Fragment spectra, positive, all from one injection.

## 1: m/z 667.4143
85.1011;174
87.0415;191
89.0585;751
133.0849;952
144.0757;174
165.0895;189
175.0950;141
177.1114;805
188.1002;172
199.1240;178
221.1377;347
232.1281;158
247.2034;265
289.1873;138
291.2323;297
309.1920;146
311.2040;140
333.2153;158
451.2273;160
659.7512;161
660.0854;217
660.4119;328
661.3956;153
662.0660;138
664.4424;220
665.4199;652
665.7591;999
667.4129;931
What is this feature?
By mass alone: 144.0757 C5H10N3O2+, 89.0585 C4H9O2+, 85.1011 C6H13+. Commonly read as 89.0585 (polyethylene glycol unit), though other structures fit. No confident formula. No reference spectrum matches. Elutes at 6.1 min.

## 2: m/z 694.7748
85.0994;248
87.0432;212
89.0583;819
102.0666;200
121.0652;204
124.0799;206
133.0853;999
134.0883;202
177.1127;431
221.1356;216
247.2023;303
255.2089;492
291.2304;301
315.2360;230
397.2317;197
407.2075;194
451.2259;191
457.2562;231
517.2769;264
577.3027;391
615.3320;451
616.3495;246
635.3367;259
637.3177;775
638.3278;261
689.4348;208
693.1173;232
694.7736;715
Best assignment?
By mass alone: 89.0583 C4H9O2+, 87.0432 C4H7O2+. Commonly read as 89.0583 (polyethylene glycol unit), though other structures fit. No confident formula. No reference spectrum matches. Elutes at 6.1 min.

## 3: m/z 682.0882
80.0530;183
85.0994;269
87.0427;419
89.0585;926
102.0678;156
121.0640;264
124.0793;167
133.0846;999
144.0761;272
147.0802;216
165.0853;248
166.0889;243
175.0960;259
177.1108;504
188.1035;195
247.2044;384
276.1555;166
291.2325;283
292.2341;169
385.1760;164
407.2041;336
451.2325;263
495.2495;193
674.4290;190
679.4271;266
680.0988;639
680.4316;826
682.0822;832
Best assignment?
By mass alone: 89.0585 C4H9O2+, 87.0427 C4H7O2+. Commonly read as 89.0585 (polyethylene glycol unit), though other structures fit. No confident formula. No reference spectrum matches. Elutes at 6.1 min.

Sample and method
Organism: Homo sapiens
Instrument: maXis impact HD
Material: stool (fecal swab)
Method: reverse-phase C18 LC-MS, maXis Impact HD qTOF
Extract: 90% ethanol-water
Title: American Gut Phase 1 - Metabolomics
Repository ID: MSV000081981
